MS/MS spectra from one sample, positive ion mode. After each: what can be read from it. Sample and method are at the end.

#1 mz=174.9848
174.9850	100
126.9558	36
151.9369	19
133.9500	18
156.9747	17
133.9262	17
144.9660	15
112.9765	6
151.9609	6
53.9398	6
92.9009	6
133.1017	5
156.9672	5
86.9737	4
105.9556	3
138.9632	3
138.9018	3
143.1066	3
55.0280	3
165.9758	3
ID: Reads as inorganic or metal-containing ion. Estimated probability 0.80. tR 1.1 min.

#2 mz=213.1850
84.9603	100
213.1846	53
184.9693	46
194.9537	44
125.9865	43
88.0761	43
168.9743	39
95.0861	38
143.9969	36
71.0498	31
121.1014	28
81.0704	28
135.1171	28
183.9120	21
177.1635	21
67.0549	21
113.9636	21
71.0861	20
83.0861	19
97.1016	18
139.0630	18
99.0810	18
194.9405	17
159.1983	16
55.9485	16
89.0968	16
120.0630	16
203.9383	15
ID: Ion C13H25O2+, likely [M+H]+ of C13H24O2; structure open. tR 1.1 min.

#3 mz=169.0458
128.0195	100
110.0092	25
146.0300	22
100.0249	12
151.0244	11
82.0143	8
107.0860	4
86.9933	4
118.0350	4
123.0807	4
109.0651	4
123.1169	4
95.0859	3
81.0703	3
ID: Probably not a sample metabolite as such: magnesium adduct ion, MgC5H9N2O3+. Estimated probability 0.93. tR 1.1 min.

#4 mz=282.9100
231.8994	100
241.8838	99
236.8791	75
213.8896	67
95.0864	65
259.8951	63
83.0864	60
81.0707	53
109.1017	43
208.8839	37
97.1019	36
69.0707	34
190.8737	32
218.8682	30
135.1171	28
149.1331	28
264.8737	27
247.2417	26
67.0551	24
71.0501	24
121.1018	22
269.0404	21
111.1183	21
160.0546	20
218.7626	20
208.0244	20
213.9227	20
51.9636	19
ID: Reads as inorganic or metal-containing ion. Estimated probability 0.80. tR 1.1 min.

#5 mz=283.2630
283.2634	100	precursor
95.0861	27	C7H11+ (loss of C11H24O2)
109.1016	18	C8H13+ (loss of C10H22O2)
259.8949	18
236.8786	17
69.0706	16	C5H9+
81.0705	15	C6H9+
231.8999	13
83.0863	13	C6H11+
241.8839	11
213.8891	11
135.1170	10	C10H15+ (loss of C8H20O2)
67.0549	9	C5H7+
208.8827	9
57.0706	8	C4H9+
247.2421	8	C18H31+ (loss of 2 H2O)
107.0858	8	C8H11+ (loss of C10H24O2)
121.1015	8	C9H13+ (loss of C9H22O2)
218.8678	7
123.1170	6	C9H15+ (loss of C9H20O2)
97.1017	6	C7H13+ (loss of C11H22O2)
220.7807	6
97.0653	6	C6H9O+ (loss of C12H26O)
264.8734	5
71.0863	5	C5H11+
71.0498	5	C4H7O+
93.0706	5	C7H9+ (loss of C11H26O2)
85.1019	5	C6H13+ (loss of C12H22O2)
ID: Ion C18H35O2+, likely [M+H]+ of C18H34O2; structure open. Estimated probability 0.71. tR 1.1 min.

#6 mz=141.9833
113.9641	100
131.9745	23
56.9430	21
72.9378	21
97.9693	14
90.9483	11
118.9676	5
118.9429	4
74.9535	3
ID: Reads as inorganic or metal-containing ion. Estimated probability 0.80. tR 1.1 min.

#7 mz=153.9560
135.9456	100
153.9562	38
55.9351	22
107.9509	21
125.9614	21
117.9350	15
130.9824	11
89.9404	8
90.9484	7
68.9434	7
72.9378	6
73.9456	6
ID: Reads as inorganic or metal-containing ion. Estimated probability 0.80. tR 1.2 min.

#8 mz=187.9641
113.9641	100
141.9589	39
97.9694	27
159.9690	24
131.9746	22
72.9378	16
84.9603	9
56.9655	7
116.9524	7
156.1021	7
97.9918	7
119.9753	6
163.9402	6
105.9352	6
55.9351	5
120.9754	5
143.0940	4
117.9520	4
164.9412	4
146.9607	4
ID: Reads as inorganic or metal-containing ion. Estimated probability 0.80. tR 1.2 min.

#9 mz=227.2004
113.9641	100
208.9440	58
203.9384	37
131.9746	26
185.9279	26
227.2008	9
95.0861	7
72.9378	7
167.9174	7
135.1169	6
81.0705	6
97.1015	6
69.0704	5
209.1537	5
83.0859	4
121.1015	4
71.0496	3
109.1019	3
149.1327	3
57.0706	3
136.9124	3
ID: Best ion formula, uncertain: C14H27O2+. The call may need more than this one scan. Much of the strong signal is not assigned to this ion. tR 1.2 min.

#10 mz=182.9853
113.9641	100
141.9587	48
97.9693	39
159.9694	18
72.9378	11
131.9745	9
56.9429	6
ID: Reads as inorganic or metal-containing ion. Estimated probability 0.80. tR 1.2 min.

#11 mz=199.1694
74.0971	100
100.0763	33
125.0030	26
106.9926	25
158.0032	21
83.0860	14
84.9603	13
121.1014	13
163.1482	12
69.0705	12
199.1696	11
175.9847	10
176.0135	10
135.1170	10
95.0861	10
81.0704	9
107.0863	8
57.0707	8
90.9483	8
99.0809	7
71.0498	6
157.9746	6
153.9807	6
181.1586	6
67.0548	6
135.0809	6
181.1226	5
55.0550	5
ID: Ion C12H23O2+, likely [M+H]+ of C12H22O2; structure open. Much of the strong signal is not assigned to this ion. tR 1.2 min.

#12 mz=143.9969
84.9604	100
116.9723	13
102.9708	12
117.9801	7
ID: Reads as inorganic or metal-containing ion. Estimated probability 0.80. tR 1.2 min.

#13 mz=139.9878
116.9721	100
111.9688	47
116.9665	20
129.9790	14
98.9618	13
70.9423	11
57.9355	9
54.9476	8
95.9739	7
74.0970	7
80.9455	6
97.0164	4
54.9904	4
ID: Reads as inorganic or metal-containing ion. Estimated probability 0.80. tR 1.2 min.

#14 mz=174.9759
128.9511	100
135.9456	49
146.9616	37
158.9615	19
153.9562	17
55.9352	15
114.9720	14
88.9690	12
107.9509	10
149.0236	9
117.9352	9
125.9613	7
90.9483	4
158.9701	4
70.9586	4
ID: Reads as inorganic or metal-containing ion. Estimated probability 0.80. tR 1.2 min.

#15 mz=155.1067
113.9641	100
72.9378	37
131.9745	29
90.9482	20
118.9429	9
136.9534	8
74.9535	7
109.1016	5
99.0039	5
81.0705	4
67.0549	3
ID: Ion C9H15O2+, likely [M+H]+ of C9H14O2; structure open. Much of the strong signal is not assigned to this ion. tR 1.2 min.

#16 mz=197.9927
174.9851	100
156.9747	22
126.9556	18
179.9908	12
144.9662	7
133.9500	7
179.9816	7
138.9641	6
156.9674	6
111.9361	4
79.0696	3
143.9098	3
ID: Reads as inorganic or metal-containing ion. Estimated probability 0.80. tR 1.2 min.

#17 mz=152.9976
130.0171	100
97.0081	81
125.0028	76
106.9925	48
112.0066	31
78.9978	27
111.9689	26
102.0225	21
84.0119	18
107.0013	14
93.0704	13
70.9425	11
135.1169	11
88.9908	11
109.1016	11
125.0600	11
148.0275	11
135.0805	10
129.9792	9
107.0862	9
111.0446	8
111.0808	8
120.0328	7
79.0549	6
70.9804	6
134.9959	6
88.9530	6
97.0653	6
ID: Probably not a sample metabolite as such: aluminium adduct ion, AlC3H5NO3Na+. Estimated probability 0.57. tR 1.2 min.

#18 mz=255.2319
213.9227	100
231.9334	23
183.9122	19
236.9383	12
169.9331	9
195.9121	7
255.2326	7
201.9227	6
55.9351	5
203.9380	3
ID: Best ion formula, uncertain: C16H31O2+. The call may need more than this one scan. Much of the strong signal is not assigned to this ion. tR 1.2 min.

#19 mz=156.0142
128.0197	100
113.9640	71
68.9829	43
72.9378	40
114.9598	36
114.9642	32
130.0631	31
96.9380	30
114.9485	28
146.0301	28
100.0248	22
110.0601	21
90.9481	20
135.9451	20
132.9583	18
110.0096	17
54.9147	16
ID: Probably not a sample metabolite as such: magnesium adduct ion, MgC4H6NO4+. A better scan would help confirm this. Estimated probability 0.81. tR 1.2 min.

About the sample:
Acquired on: Q Exactive
Sample: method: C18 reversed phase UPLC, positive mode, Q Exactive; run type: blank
Title: Massive Cotton pos gutcontent faeces
MassIVE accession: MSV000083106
